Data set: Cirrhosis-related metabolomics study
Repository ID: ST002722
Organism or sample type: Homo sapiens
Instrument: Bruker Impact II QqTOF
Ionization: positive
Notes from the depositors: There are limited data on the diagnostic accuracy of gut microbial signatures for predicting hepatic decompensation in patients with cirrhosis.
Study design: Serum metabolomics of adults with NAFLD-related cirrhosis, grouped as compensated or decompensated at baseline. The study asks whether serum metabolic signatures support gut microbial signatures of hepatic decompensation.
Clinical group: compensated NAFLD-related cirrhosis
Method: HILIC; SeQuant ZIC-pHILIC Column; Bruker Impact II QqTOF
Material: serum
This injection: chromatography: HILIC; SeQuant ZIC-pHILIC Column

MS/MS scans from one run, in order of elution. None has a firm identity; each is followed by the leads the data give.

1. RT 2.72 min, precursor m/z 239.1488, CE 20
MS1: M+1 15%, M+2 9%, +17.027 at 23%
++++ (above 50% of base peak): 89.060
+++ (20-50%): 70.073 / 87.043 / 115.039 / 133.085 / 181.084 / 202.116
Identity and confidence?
Likely pentaethylene glycol, OCCOCCOCCOCCOCCO (C10H22O6, [M+H]+).
Chance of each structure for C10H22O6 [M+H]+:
pentaethylene glycol, OCCOCCOCCOCCOCCO, p=0.80
not listed, p=0.20
Assigned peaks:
133.085: C6H13O3+ (*CCOCCOCCO)
115.039: C5H7O3+
89.060: C4H9O2+ (*CCOCCO)
87.043: C4H7O2+

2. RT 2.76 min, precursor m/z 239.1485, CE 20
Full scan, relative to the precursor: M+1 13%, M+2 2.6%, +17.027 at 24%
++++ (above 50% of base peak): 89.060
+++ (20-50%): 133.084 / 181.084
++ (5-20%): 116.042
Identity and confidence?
[M+H]+ of C10H22O6; best candidate, uncertain: pentaethylene glycol, OCCOCCOCCOCCOCCO.
Chance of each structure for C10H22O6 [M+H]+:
pentaethylene glycol, OCCOCCOCCOCCOCCO, p=0.65
not listed, p=0.35
Assigned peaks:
133.084: C6H13O3+
89.060: C4H9O2+

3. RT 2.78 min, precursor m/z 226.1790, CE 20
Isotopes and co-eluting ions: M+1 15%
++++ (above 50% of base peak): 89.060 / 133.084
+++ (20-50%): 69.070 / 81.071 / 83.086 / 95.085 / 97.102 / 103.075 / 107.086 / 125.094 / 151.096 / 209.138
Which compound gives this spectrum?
Best ion formula, uncertain: C13H24NO2+.
Assigned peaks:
125.094: C8H13O+
107.086: C8H11+
103.075: C5H11O2+
97.102: C7H13+
95.085: C7H11+
83.086: C6H11+
81.071: C6H9+
69.070: C5H9+

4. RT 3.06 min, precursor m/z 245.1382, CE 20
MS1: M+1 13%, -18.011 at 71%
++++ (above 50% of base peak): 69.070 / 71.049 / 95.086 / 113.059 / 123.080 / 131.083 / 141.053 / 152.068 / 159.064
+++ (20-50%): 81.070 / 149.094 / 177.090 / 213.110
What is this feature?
Ion C12H21O5+, likely [M+H-H2O]+ of C12H22O6; structure open. This ion alone may not settle the call.
Assigned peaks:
213.110: C11H17O4+ loss of CH4O
177.090: C11H13O2+ loss of CH8O3
159.064: C7H11O4+ loss of C5H10O
149.094: C10H13O+ loss of C2H8O4
141.053: C7H9O3+
123.080: C8H11O+
113.059: C6H9O2+
95.086: C7H11+
81.070: C6H9+
71.049: C4H7O+
69.070: C5H9+

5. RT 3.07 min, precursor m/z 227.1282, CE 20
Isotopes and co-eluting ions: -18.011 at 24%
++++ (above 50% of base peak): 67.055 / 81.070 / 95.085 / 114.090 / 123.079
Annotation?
Best ion formula, uncertain: C12H19O4+.
Assigned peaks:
123.079: C8H11O+
95.085: C7H11+
81.070: C6H9+
67.055: C5H7+

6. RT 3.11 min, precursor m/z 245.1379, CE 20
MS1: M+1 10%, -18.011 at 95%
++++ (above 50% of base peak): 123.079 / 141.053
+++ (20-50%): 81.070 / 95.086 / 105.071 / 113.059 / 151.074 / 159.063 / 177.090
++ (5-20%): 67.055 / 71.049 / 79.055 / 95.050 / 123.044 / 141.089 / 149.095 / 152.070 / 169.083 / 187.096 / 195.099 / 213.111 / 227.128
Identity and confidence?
Ion C12H21O5+, likely [M+H]+ of C12H20O5; structure open.
Assigned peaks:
227.128: C12H19O4+ loss of H2O
213.111: C11H17O4+ loss of CH4O
195.099: C11H15O3+ loss of CH6O2
187.096: C9H15O4+ loss of C3H6O
177.090: C11H13O2+ loss of CH8O3
151.074: C9H11O2+ loss of C3H10O3
149.095: C10H13O+ loss of C2H8O4
141.089: C8H13O2+
141.053: C7H9O3+
123.079: C8H11O+
123.044: C7H7O2+
113.059: C6H9O2+
105.071: C8H9+
95.086: C7H11+
95.050: C6H7O+
81.070: C6H9+
79.055: C6H7+
71.049: C4H7O+
67.055: C5H7+

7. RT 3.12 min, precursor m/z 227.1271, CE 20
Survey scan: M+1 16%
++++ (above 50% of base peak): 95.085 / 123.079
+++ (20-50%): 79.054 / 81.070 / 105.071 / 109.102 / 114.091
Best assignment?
Ion C12H19O4+, likely [M+H]+ of C12H18O4; structure open.
Assigned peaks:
123.079: C8H11O+
109.102: C8H13+
105.071: C8H9+
95.085: C7H11+
81.070: C6H9+
79.054: C6H7+

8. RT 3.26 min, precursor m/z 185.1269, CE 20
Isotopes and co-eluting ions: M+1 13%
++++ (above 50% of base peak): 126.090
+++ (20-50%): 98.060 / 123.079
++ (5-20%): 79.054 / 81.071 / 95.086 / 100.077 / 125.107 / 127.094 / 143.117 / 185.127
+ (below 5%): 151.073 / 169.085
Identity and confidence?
Ion C9H17N2O2+, likely [M+H]+ of C9H16N2O2; structure open.
Chance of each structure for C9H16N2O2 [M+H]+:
N-[3-(2-oxopyrrolidin-1-yl)propyl]acetamide, CC(=O)NCCCN1CCCC1=O, p=0.48
not listed, p=0.52
Assigned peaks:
185.127: precursor
143.117: C7H15N2O+ loss of C2H2O
126.090: C7H12NO+ loss of C2H5NO
125.107: C7H13N2+ loss of C2H4O2
123.079: C8H11O+ loss of CH6N2O
100.077: C5H10NO+ loss of C4H7NO
98.060: C5H8NO+ loss of C4H9NO
95.086: C7H11+ loss of C2H6N2O2
81.071: C6H9+
79.054: C6H7+

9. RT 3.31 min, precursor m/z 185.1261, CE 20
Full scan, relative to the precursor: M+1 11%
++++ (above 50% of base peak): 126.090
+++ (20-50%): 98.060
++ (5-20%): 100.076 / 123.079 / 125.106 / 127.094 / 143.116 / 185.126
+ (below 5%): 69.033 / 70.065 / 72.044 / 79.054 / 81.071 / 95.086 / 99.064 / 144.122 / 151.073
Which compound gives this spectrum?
Likely N-[3-(2-oxopyrrolidin-1-yl)propyl]acetamide, CC(=O)NCCCN1CCCC1=O (C9H16N2O2, [M+H]+).
Chance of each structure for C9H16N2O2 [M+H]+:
N-[3-(2-oxopyrrolidin-1-yl)propyl]acetamide, CC(=O)NCCCN1CCCC1=O, p=0.77
not listed, p=0.23
Assigned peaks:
143.116: C7H15N2O+ loss of C2H2O
126.090: C7H12NO+ (*CCCN1CCCC1=O)
125.106: C7H13N2+ loss of C2H4O2
123.079: C8H11O+ loss of CH6N2O
100.076: C5H10NO+ loss of C4H7NO
98.060: C5H8NO+ loss of C4H9NO

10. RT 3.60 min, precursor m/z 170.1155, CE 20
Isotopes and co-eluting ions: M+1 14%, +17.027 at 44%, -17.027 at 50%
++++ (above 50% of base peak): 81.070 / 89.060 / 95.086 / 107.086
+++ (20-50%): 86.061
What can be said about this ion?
The ion is C9H16NO2+. This scan alone may not settle the call.
Assigned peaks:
107.086: C8H11+ loss of CH5NO2
95.086: C7H11+ loss of C2H5NO2
86.061: C4H8NO+ loss of C5H8O
81.070: C6H9+ loss of C3H7NO2

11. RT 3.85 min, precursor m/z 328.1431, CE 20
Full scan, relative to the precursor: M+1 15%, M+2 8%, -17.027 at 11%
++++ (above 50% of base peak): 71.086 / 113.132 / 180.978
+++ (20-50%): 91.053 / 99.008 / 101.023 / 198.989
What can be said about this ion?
Ion C12H26NO7S+, likely [M+NH4]+ of C12H22O7S; structure open. Class: Fatty Acyls. This scan alone may not settle the call.
Chance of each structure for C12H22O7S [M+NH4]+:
4-(2-ethylhexoxy)-4-oxo-2-sulfobutanoic acid, CCCCC(CC)COC(=O)CC(C(=O)O)S(=O)(=O)O, p=0.24
4-(2-ethylhexoxy)-4-oxo-3-sulfobutanoic acid, CCCCC(CC)COC(=O)C(CC(=O)O)S(=O)(=O)O, p=0.13
4-octoxy-4-oxo-3-sulfobutanoic acid, CCCCCCCCOC(=O)C(CC(=O)O)S(=O)(=O)O, p=0.05
4-octoxy-4-oxo-2-sulfobutanoic acid, CCCCCCCCOC(=O)CC(C(=O)O)S(=O)(=O)O, p=0.04
not listed, p=0.54
Assigned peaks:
198.989: C4H7O7S+
113.132: C8H17+
101.023: C4H5O3+
99.008: C4H3O3+
91.053: C7H7+
71.086: C5H11+

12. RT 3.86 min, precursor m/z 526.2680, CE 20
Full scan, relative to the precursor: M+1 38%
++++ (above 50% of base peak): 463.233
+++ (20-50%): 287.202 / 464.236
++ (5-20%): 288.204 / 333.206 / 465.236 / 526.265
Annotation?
Ion C26H40NO10+, likely [M+NH4]+ of C26H36O10; structure open.
Assigned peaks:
526.265: precursor
463.233: C25H35O8+ loss of CH5NO2
333.206: C20H29O4+
287.202: C19H27O2+

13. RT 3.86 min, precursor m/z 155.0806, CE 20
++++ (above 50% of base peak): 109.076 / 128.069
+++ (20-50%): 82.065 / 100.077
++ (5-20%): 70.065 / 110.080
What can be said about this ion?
Likely 1-(cyanomethyl)pyrrolidine-2-carboxylic acid, N#CCN1CCCC1C(=O)O (C7H10N2O2, [M+H]+).
Chance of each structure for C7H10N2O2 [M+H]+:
1-(cyanomethyl)pyrrolidine-2-carboxylic acid, N#CCN1CCCC1C(=O)O, p=0.72
not listed, p=0.28
Assigned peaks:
128.069: C6H10NO2+ loss of HCN
109.076: C6H9N2+ loss of CH2O2
100.077: C5H10NO+ loss of C2HNO
82.065: C5H8N+ loss of C2H3NO2
70.065: C4H8N+ pyrrolinium (proline/pyrrolidine immonium)

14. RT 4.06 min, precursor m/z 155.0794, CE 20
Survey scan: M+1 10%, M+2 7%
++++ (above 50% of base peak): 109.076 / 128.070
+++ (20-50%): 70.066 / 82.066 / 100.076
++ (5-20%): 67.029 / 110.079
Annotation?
Likely 1-(cyanomethyl)pyrrolidine-2-carboxylic acid, N#CCN1CCCC1C(=O)O (C7H10N2O2, [M+H]+).
Chance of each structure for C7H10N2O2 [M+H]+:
1-(cyanomethyl)pyrrolidine-2-carboxylic acid, N#CCN1CCCC1C(=O)O, p=0.72
not listed, p=0.28
Assigned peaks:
128.070: C6H10NO2+ loss of HCN
109.076: C6H9N2+ loss of CH2O2
100.076: C5H10NO+ loss of C2HNO
82.066: C5H8N+ loss of C2H3NO2
70.066: C4H8N+ pyrrolinium (proline/pyrrolidine immonium)
67.029: C3H3N2+ loss of C4H8O2

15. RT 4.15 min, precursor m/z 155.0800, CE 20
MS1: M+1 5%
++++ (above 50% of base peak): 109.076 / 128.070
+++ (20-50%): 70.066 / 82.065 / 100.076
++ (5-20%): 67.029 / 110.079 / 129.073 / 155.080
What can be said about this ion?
Likely 1-(cyanomethyl)pyrrolidine-2-carboxylic acid, N#CCN1CCCC1C(=O)O (C7H10N2O2, [M+H]+).
Chance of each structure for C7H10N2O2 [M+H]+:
1-(cyanomethyl)pyrrolidine-2-carboxylic acid, N#CCN1CCCC1C(=O)O, p=0.72
not listed, p=0.28
Assigned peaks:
155.080: precursor
128.070: C6H10NO2+ loss of HCN
109.076: C6H9N2+ loss of CH2O2
100.076: C5H10NO+ loss of C2HNO
82.065: C5H8N+ loss of C2H3NO2
70.066: C4H8N+ pyrrolinium (proline/pyrrolidine immonium)
67.029: C3H3N2+ loss of C4H8O2
